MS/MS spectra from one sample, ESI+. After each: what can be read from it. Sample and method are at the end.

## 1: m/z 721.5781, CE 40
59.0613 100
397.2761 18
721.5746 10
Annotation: Tentative composition C42H82NaO5S+. This ion alone may not settle the call. Much of the strong signal is not assigned to this ion. The spectrum may be mixed. RT 8.6 min.

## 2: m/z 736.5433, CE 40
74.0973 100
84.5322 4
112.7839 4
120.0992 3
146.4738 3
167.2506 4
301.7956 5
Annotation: Tentative composition C51H71NNaO+. A better scan would help confirm this. Estimated probability 0.82. RT 8.6 min.
Assigned peaks: m/z 74.0973 C4H12N+

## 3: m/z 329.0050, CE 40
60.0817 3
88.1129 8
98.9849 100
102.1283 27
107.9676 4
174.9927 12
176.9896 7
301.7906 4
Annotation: [M+H]+ of C9H18Cl3O4P; a weak lead is Tris(1-chloro-2-propyl)phosphate, CC(CCl)OP(=O)(OC(C)CCl)OC(C)CCl or something close to it. Class: Organic phosphoric acids and derivatives. The selected precursor is its M+2 isotope peak. Estimated probability 0.57. RT 8.6 min.

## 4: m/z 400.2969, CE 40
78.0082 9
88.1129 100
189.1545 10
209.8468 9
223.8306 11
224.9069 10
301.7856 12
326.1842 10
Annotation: Fragments with one fitting formula: 88.1129 C5H14N+. Formula candidates: C22H43NO3P+, score 0.10. RT 8.6 min.

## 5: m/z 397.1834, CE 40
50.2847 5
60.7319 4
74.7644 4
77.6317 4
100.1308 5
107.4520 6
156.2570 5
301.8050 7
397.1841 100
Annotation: Composition C18H30NaO8+; not identified further. This ion alone may not settle the call. RT 8.7 min.

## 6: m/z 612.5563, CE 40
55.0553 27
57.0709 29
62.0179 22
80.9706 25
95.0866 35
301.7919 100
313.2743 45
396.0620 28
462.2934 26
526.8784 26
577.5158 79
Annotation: Composition C37H74NO5+; not identified further. Much of the strong signal is not assigned to this ion. RT 8.7 min.

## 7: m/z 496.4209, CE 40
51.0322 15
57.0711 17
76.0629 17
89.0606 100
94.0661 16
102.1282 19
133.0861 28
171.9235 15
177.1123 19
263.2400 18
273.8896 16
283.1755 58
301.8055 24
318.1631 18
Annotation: Likely formula C26H54O7 ([M+NH4]+, ion C26H58NO7+). A better scan would help confirm this. Estimated probability 0.90. RT 8.7 min.
Assigned peaks: m/z 57.0711 C4H9+
Ranked candidates for C26H54O7 [M+NH4]+: 3,6,9,12,15,18-Hexaoxadotriacontan-1-ol, CCCCCCCCCCCCCCOCCOCCOCCOCCOCCOCCO, p=34%; other, p=66%

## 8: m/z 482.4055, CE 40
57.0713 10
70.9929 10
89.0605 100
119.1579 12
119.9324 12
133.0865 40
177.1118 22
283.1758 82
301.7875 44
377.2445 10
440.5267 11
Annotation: Composition C25H56NO7+; not identified further. A better scan would help confirm this. RT 8.7 min.

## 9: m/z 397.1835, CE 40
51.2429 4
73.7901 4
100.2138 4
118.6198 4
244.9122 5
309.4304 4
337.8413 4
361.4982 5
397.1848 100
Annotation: Composition C18H30NaO8+; not identified further. This ion alone may not settle the call. RT 8.8 min.

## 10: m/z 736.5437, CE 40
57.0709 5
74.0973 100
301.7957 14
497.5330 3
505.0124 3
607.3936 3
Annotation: Tentative composition C51H71NNaO+. A better scan would help confirm this. Estimated probability 0.82. RT 8.8 min.
Assigned peaks: m/z 74.0973 C4H12N+; m/z 57.0709 C4H9+

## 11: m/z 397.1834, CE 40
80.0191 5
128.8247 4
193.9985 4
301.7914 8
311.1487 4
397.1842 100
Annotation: Composition C18H30NaO8+; not identified further. This ion alone may not settle the call. RT 8.9 min.

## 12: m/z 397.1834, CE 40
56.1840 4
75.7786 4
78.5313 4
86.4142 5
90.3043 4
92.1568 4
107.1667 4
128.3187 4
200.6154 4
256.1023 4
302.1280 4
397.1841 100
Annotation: Composition C18H30NaO8+; not identified further. This ion alone may not settle the call. RT 8.9 min.

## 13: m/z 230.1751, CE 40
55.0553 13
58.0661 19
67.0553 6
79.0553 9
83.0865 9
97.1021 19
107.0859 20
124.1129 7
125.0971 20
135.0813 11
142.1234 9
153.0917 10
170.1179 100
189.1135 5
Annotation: Likely formula C12H23NO3 ([M+H]+, ion C12H24NO3+). Class: Fatty Acyls. Estimated probability 0.78. RT 9.0 min.
Assigned peaks: m/z 170.1179 C9H16NO2+ loss of C3H8O; m/z 153.0917 C9H13O2+ loss of C3H11NO; m/z 142.1234 C8H16NO+ loss of C4H8O2; m/z 135.0813 C9H11O+ loss of C3H13NO2; m/z 125.0971 C8H13O+; m/z 124.1129 C8H14N+; m/z 107.0859 C8H11+; m/z 97.1021 C7H13+; m/z 83.0865 C6H11+; m/z 79.0553 C6H7+; m/z 67.0553 C5H7+; m/z 58.0661 C3H8N+; m/z 55.0553 C4H7+

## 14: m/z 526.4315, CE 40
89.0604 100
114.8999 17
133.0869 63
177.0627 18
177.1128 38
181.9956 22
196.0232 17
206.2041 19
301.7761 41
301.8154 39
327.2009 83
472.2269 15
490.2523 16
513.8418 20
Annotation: Composition C27H60NO8+; not identified further. A better scan would help confirm this. RT 9.0 min.

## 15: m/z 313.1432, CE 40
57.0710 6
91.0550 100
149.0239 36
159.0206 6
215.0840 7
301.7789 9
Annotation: Likely Benzyl butyl phthalate, CCCCOC(=O)c1ccccc1C(=O)OCc1ccccc1 or a close isomer (C19H20O4, [M+H]+). Class: Benzene and substituted derivatives. Estimated probability 0.81. RT 9.0 min.
Assigned peaks: m/z 149.0239 C8H5O3+; m/z 91.0550 C7H7+; m/z 57.0710 C4H9+
Ranked candidates for C19H20O4 [M+H]+: Benzyl butyl phthalate, CCCCOC(=O)c1ccccc1C(=O)OCc1ccccc1, p=81%; other, p=19%

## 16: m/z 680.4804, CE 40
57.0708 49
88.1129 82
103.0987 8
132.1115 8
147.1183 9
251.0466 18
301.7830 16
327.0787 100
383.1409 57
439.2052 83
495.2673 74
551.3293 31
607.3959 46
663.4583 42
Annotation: Tentative composition C42H67NO4P+. Estimated probability 0.55. RT 9.0 min.
Assigned peaks: m/z 663.4583 C42H64O4P+ loss of NH3; m/z 607.3959 C38H56O4P+ loss of C4H11N; m/z 439.2052 C26H32O4P+; m/z 147.1183 C11H15+; m/z 57.0708 C4H9+

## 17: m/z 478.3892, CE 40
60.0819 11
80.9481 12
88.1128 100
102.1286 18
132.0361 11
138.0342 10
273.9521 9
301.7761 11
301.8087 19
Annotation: Tentative composition C29H52NO4+. Estimated probability 0.84. RT 9.0 min.
Assigned peaks: m/z 102.1286 C6H16N+; m/z 88.1128 C5H14N+; m/z 60.0819 C3H10N+

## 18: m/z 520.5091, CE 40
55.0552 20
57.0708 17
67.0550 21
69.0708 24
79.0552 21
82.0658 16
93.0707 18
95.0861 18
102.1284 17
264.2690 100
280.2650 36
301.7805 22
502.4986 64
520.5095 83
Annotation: Composition C34H66NO2+; not identified further. Estimated probability 0.99. RT 9.0 min.
Assigned peaks: m/z 520.5095 C34H66NO2+ (precursor); m/z 280.2650 C18H34NO+; m/z 102.1284 C6H16N+; m/z 95.0861 C7H11+; m/z 93.0707 C7H9+; m/z 82.0658 C5H8N+; m/z 79.0552 C6H7+; m/z 69.0708 C5H9+; m/z 67.0550 C5H7+; m/z 57.0708 C4H9+; m/z 55.0552 C4H7+

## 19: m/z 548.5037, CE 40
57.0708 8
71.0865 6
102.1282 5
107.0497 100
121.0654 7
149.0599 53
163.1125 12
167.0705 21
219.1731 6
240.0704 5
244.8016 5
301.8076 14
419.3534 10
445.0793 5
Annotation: Likely Irganox 1076, CCCCCCCCCCCCCCCCCCOC(=O)CCc1cc(C(C)(C)C)c(O)c(C(C)(C)C)c1 or a close isomer (C35H62O3, [M+NH4]+). Class: Fatty Acyls. Estimated probability 0.81. RT 9.0 min.
Assigned peaks: m/z 419.3534 C27H47O3+; m/z 167.0705 C9H11O3+; m/z 163.1125 C11H15O+; m/z 149.0599 C9H9O2+; m/z 121.0654 C8H9O+; m/z 107.0497 C7H7O+; m/z 71.0865 C5H11+; m/z 57.0708 C4H9+
Ranked candidates for C35H62O3 [M+NH4]+: Irganox 1076, CCCCCCCCCCCCCCCCCCOC(=O)CCc1cc(C(C)(C)C)c(O)c(C(C)(C)C)c1, p=81%; other, p=19%

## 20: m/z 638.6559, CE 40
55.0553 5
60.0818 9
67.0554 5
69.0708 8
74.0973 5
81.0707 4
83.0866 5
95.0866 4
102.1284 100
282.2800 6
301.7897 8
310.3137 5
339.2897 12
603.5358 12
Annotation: Fragments with one fitting formula: 102.1284 C6H16N+, 74.0973 C4H12N+, 69.0708 C5H9+. Formula candidates: C40H84N3O2+, score 0.23. RT 9.1 min.

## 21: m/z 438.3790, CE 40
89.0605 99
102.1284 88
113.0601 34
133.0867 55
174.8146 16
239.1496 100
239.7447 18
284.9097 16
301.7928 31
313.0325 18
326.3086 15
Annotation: Tentative composition C23H52NO6+. Estimated probability 0.75. RT 9.1 min.
Assigned peaks: m/z 239.1496 C10H23O6+; m/z 113.0601 C6H9O2+

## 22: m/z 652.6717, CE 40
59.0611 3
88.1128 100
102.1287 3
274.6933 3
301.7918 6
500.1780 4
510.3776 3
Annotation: Fragments with one fitting formula: 88.1128 C5H14N+. Formula candidates: C41H86N3O2+, score 0.45. RT 9.1 min.

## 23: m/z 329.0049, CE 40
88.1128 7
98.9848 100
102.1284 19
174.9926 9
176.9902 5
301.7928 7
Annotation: Tentative composition C9H19Cl3O4P+. Class: Organic phosphoric acids and derivatives. The selected precursor is its M+2 isotope peak. Estimated probability 0.85. RT 9.1 min.

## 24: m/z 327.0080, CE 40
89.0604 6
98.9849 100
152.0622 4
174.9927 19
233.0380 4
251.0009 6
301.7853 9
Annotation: Tentative composition C9H19Cl3O4P+. RT 9.1 min.

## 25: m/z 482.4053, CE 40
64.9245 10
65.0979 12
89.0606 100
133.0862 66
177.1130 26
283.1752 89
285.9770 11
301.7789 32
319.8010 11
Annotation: Tentative composition C25H56NO7+. The call may need more than this one scan. Estimated probability 0.82. RT 9.2 min.
Ranked candidates for C25H52O7 [M+NH4]+: CCCCCCCCCCCCCOCCOCCOCCOCCOCCOCCO, p=18%; CCCCCCCCCCCC(C)OCCOCCOCCOCCOCCOCCO (in silico), p=4%; other, p=78%

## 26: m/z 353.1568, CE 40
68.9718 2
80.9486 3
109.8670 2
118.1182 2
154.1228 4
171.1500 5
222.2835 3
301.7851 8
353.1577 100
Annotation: Composition C16H26NaO7+; not identified further. This ion alone may not settle the call. RT 9.2 min.

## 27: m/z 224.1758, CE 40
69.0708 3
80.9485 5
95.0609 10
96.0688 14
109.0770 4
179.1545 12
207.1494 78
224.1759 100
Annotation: Tentative composition C12H22N3O+. The call may need more than this one scan. RT 9.2 min.

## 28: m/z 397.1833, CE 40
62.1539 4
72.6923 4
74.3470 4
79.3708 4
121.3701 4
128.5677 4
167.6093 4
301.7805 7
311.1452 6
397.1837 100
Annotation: Composition C18H30NaO8+; not identified further. This ion alone may not settle the call. RT 9.2 min.

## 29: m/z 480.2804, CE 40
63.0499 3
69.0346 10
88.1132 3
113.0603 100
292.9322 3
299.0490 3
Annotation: [M+NH4]+ of C22H38O10; best candidate, uncertain: C=C(C)C(=O)OCCOCCOCCOCCOCCOCCOCCOC(=O)C(=C)C. Class: Carboxylic acids and derivatives. Estimated probability 0.55. RT 9.2 min.
Assigned peaks: m/z 113.0603 C6H9O2+; m/z 69.0346 C4H5O+
Ranked candidates for C22H38O10 [M+NH4]+: C=C(C)C(=O)OCCOCCOCCOCCOCCOCCOCCOC(=O)C(=C)C, p=55%; other, p=45%

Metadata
Mass spectrometer: Thermo Q Exactive HF hybrid Orbitrap
Study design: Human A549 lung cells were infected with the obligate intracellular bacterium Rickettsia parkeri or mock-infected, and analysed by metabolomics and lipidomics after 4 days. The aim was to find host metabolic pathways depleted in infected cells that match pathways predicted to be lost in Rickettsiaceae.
Run details: run type: blank
Data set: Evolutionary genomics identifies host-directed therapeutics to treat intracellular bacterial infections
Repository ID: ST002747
